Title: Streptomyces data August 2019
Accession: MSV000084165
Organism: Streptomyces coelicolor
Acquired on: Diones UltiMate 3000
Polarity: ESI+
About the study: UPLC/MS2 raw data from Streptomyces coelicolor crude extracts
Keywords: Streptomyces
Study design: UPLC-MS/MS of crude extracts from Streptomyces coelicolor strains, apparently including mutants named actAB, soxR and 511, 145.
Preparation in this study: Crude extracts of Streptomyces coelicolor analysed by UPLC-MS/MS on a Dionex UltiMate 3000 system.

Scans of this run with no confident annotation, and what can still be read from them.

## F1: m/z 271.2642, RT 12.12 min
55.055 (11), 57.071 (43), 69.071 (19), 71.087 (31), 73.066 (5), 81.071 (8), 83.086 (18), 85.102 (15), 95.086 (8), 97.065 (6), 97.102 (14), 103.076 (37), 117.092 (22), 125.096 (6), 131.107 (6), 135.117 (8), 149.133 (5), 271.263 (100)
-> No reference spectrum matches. No formula scored well. Fragments with one fitting formula: 117.092 C6H13O2+, 103.076 C5H11O2+, 97.102 C7H13+, 85.102 C6H13+, 83.086 C6H11+, 73.066 C4H9O+, 71.087 C5H11+, 69.071 C5H9+.

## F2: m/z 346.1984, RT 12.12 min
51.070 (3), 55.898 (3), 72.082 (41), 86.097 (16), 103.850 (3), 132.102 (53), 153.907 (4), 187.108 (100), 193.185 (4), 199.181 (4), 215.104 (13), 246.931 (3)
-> Tentatively Asp-Val-Leu, CC(C)CC(NC(=O)C(NC(=O)C(N)CC(=O)O)C(C)C)C(=O)O or a related isomer (C15H27N3O6, [M+H]+). Likely class: Polypeptides. Confidence 0.51.
Peak formulas, by exact mass: 72.082 C4H10N+; 86.097 C5H12N+; 132.102 C6H14NO2+; 187.108 C8H15N2O3+; 199.181 C11H23N2O+; 215.104 C9H15N2O4+
Possible structures for C15H27N3O6 [M+H]+ (probability): Asp-Val-Leu, CC(C)CC(NC(=O)C(NC(=O)C(N)CC(=O)O)C(C)C)C(=O)O, p=29%; Asp-Val-Ile, CCC(C)C(NC(=O)C(NC(=O)C(N)CC(=O)O)C(C)C)C(=O)O, p=12%; not listed, p=59%

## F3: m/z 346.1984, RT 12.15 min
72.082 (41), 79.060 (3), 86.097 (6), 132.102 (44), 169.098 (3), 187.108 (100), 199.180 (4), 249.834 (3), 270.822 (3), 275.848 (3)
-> Composition C15H28N3O6+; not identified further. This scan alone may not settle the call.

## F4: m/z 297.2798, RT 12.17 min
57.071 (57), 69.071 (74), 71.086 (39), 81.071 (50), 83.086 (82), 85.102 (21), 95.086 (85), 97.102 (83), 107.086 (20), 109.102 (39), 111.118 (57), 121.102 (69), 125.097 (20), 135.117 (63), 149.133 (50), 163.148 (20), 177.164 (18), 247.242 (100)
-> Composition C19H37O2+; not identified further. Confidence 0.99.
Peak formulas, by exact mass: 57.071 C4H9+; 69.071 C5H9+; 71.086 C5H11+; 81.071 C6H9+; 83.086 C6H11+; 85.102 C6H13+; 95.086 C7H11+; 97.102 C7H13+; 107.086 C8H11+; 109.102 C8H13+; 111.118 C8H15+; 121.102 C9H13+; 125.097 C8H13O+; 135.117 C10H15+; 149.133 C11H17+; 163.148 C12H19+

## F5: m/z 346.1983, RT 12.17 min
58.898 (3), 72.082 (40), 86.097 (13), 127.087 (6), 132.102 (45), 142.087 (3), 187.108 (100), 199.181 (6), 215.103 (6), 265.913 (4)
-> Tentatively Asp-Val-Leu, CC(C)CC(NC(=O)C(NC(=O)C(N)CC(=O)O)C(C)C)C(=O)O or a related isomer (C15H27N3O6, [M+H]+). Likely class: Polypeptides. Confidence 0.51.
Peak formulas, by exact mass: 72.082 C4H10N+; 86.097 C5H12N+; 127.087 C6H11N2O+; 132.102 C6H14NO2+; 187.108 C8H15N2O3+; 199.181 C11H23N2O+; 215.103 C9H15N2O4+
Possible structures for C15H27N3O6 [M+H]+ (probability): Asp-Val-Leu, CC(C)CC(NC(=O)C(NC(=O)C(N)CC(=O)O)C(C)C)C(=O)O, p=29%; Asp-Val-Ile, CCC(C)C(NC(=O)C(NC(=O)C(N)CC(=O)O)C(C)C)C(=O)O, p=12%; not listed, p=59%

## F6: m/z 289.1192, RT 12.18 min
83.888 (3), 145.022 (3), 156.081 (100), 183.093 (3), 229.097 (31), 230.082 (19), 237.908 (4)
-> Ion C15H17N2O4+, likely [M+H]+ of C15H16N2O4; structure open. Confidence 0.78.
Peak formulas, by exact mass: 156.081 C11H10N+

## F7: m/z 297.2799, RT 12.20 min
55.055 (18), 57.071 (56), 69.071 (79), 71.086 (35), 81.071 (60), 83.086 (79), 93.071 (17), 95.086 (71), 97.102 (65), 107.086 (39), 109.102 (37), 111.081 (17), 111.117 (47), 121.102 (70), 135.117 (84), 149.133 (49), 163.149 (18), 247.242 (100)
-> Composition C19H37O2+; not identified further. Likely class: Fatty Acyls. Confidence 1.00.
Peak formulas, by exact mass: 55.055 C4H7+; 57.071 C4H9+; 69.071 C5H9+; 71.086 C5H11+; 81.071 C6H9+; 83.086 C6H11+; 93.071 C7H9+; 95.086 C7H11+; 97.102 C7H13+; 107.086 C8H11+; 109.102 C8H13+; 111.081 C7H11O+; 111.117 C8H15+; 121.102 C9H13+; 135.117 C10H15+; 149.133 C11H17+; 163.149 C12H19+

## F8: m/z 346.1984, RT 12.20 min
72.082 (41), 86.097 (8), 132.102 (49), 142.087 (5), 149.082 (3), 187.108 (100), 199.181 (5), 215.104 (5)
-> Tentatively Asp-Val-Leu, CC(C)CC(NC(=O)C(NC(=O)C(N)CC(=O)O)C(C)C)C(=O)O or a related isomer (C15H27N3O6, [M+H]+). Likely class: Polypeptides. Confidence 0.51.
Peak formulas, by exact mass: 72.082 C4H10N+; 86.097 C5H12N+; 132.102 C6H14NO2+; 142.087 C7H12NO2+; 187.108 C8H15N2O3+; 199.181 C11H23N2O+; 215.104 C9H15N2O4+
Possible structures for C15H27N3O6 [M+H]+ (probability): Asp-Val-Leu, CC(C)CC(NC(=O)C(NC(=O)C(N)CC(=O)O)C(C)C)C(=O)O, p=29%; Asp-Val-Ile, CCC(C)C(NC(=O)C(NC(=O)C(N)CC(=O)O)C(C)C)C(=O)O, p=12%; not listed, p=59%

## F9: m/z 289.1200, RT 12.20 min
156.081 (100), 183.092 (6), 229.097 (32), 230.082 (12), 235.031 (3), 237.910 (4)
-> Ion C15H17N2O4+, likely [M+H]+ of C15H16N2O4; structure open. Confidence 0.78.
Peak formulas, by exact mass: 156.081 C11H10N+; 183.092 C12H11N2+; 230.082 C13H12NO3+

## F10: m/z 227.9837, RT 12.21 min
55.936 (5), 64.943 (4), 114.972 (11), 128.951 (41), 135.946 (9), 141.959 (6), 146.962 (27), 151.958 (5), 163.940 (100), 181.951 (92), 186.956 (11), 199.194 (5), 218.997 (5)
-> Likely inorganic or metal-containing ion. Confidence 0.80.

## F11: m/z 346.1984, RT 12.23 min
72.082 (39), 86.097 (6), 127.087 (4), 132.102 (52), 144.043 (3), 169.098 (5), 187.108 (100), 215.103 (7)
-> Tentatively Asp-Val-Leu, CC(C)CC(NC(=O)C(NC(=O)C(N)CC(=O)O)C(C)C)C(=O)O or a related isomer (C15H27N3O6, [M+H]+). Likely class: Polypeptides. Confidence 0.51.
Peak formulas, by exact mass: 72.082 C4H10N+; 86.097 C5H12N+; 132.102 C6H14NO2+; 169.098 C8H13N2O2+; 187.108 C8H15N2O3+; 215.103 C9H15N2O4+
Possible structures for C15H27N3O6 [M+H]+ (probability): Asp-Val-Leu, CC(C)CC(NC(=O)C(NC(=O)C(N)CC(=O)O)C(C)C)C(=O)O, p=29%; Asp-Val-Ile, CCC(C)C(NC(=O)C(NC(=O)C(N)CC(=O)O)C(C)C)C(=O)O, p=12%; not listed, p=59%

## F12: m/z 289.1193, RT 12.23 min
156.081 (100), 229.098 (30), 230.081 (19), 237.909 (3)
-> Ion C15H17N2O4+, likely [M+H]+ of C15H16N2O4; structure open. Confidence 0.78.
Peak formulas, by exact mass: 156.081 C11H10N+; 229.098 C13H13N2O2+

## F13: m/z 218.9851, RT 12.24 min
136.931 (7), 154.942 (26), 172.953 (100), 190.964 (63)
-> Likely inorganic or metal-containing ion. Confidence 0.80.

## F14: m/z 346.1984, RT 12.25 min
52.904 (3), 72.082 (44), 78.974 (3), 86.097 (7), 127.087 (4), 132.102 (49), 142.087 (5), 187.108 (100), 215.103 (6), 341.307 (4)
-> Composition C15H28N3O6+; not identified further.

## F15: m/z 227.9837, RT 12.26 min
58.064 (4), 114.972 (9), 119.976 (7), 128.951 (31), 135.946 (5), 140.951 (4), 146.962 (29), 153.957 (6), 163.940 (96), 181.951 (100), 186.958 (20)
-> Likely inorganic or metal-containing ion. Confidence 0.80.

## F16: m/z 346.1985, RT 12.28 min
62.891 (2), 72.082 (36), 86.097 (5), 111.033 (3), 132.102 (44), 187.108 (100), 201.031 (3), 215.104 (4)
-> Ion C15H28N3O6+, likely [M+H]+ of C15H27N3O6; structure open.

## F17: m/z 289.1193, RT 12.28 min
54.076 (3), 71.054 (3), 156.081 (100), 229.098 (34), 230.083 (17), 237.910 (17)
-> Ion C15H17N2O4+, likely [M+H]+ of C15H16N2O4; structure open. Confidence 0.78.
Peak formulas, by exact mass: 156.081 C11H10N+; 229.098 C13H13N2O2+; 230.083 C13H12NO3+

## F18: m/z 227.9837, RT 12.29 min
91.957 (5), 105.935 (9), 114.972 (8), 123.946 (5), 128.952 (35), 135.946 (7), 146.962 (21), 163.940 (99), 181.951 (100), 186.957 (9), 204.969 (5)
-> Likely inorganic or metal-containing ion. Confidence 0.80.

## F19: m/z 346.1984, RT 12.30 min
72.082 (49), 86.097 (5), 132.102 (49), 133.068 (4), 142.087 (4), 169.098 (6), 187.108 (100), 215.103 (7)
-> Tentatively Asp-Val-Leu, CC(C)CC(NC(=O)C(NC(=O)C(N)CC(=O)O)C(C)C)C(=O)O or a related isomer (C15H27N3O6, [M+H]+). Likely class: Polypeptides. Confidence 0.51.
Peak formulas, by exact mass: 72.082 C4H10N+; 86.097 C5H12N+; 132.102 C6H14NO2+; 142.087 C7H12NO2+; 169.098 C8H13N2O2+; 187.108 C8H15N2O3+; 215.103 C9H15N2O4+
Possible structures for C15H27N3O6 [M+H]+ (probability): Asp-Val-Leu, CC(C)CC(NC(=O)C(NC(=O)C(N)CC(=O)O)C(C)C)C(=O)O, p=29%; Asp-Val-Ile, CCC(C)C(NC(=O)C(NC(=O)C(N)CC(=O)O)C(C)C)C(=O)O, p=12%; not listed, p=59%

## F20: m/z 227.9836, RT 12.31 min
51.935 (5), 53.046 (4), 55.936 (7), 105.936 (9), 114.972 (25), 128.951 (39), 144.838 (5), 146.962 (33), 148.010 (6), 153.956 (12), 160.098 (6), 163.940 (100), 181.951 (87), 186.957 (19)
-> Likely inorganic or metal-containing ion. Confidence 0.80.

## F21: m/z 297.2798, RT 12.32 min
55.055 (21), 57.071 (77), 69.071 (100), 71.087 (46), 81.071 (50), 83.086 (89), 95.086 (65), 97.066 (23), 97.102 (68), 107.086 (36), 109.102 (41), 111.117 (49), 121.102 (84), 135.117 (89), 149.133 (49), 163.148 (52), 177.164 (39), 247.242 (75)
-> A weak lead: FA 18:1 methyl ester, C19H36O2, [M+H]+. Confidence 0.64.
Peak formulas, by exact mass: 55.055 C4H7+; 57.071 C4H9+; 69.071 C5H9+; 71.087 C5H11+; 81.071 C6H9+; 83.086 C6H11+; 95.086 C7H11+; 97.066 C6H9O+; 97.102 C7H13+; 107.086 C8H11+; 109.102 C8H13+; 111.117 C8H15+; 121.102 C9H13+; 135.117 C10H15+; 149.133 C11H17+; 163.148 C12H19+

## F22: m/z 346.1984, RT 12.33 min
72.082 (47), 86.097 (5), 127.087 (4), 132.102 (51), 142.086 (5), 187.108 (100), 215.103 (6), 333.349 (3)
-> Tentatively Asp-Val-Leu, CC(C)CC(NC(=O)C(NC(=O)C(N)CC(=O)O)C(C)C)C(=O)O or a related isomer (C15H27N3O6, [M+H]+). Likely class: Polypeptides. Confidence 0.51.
Peak formulas, by exact mass: 72.082 C4H10N+; 86.097 C5H12N+; 127.087 C6H11N2O+; 132.102 C6H14NO2+; 187.108 C8H15N2O3+; 215.103 C9H15N2O4+
Possible structures for C15H27N3O6 [M+H]+ (probability): Asp-Val-Leu, CC(C)CC(NC(=O)C(NC(=O)C(N)CC(=O)O)C(C)C)C(=O)O, p=29%; Asp-Val-Ile, CCC(C)C(NC(=O)C(NC(=O)C(N)CC(=O)O)C(C)C)C(=O)O, p=12%; not listed, p=59%

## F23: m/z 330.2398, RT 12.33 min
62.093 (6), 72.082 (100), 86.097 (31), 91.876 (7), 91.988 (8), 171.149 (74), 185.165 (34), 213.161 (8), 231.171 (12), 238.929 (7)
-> Ion C16H32N3O4+, likely [M+H]+ of C16H31N3O4; structure open. This scan alone may not settle the call. Confidence 0.92.
Peak formulas, by exact mass: 72.082 C4H10N+; 86.097 C5H12N+; 171.149 C9H19N2O+; 213.161 C11H21N2O2+; 231.171 C11H23N2O3+
Possible structures for C16H31N3O4 [M+H]+ (probability): Val-Val-Leu, CC(C)CC(NC(=O)C(NC(=O)C(N)C(C)C)C(C)C)C(=O)O, p=26%; Val-Val-Ile, CCC(C)C(NC(=O)C(NC(=O)C(N)C(C)C)C(C)C)C(=O)O, p=16%; not listed, p=58%

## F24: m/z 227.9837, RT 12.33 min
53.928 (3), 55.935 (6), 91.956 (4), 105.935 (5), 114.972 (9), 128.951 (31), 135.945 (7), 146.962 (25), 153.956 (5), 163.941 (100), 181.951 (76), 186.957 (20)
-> Likely inorganic or metal-containing ion. Confidence 0.80.

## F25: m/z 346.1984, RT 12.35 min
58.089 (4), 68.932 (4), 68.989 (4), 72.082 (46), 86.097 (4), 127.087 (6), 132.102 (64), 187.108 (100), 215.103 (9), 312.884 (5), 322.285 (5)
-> Tentatively Asp-Val-Leu, CC(C)CC(NC(=O)C(NC(=O)C(N)CC(=O)O)C(C)C)C(=O)O or a related isomer (C15H27N3O6, [M+H]+). Likely class: Polypeptides. Confidence 0.51.
Peak formulas, by exact mass: 72.082 C4H10N+; 86.097 C5H12N+; 127.087 C6H11N2O+; 132.102 C6H14NO2+; 187.108 C8H15N2O3+; 215.103 C9H15N2O4+
Possible structures for C15H27N3O6 [M+H]+ (probability): Asp-Val-Leu, CC(C)CC(NC(=O)C(NC(=O)C(N)CC(=O)O)C(C)C)C(=O)O, p=29%; Asp-Val-Ile, CCC(C)C(NC(=O)C(NC(=O)C(N)CC(=O)O)C(C)C)C(=O)O, p=12%; not listed, p=59%
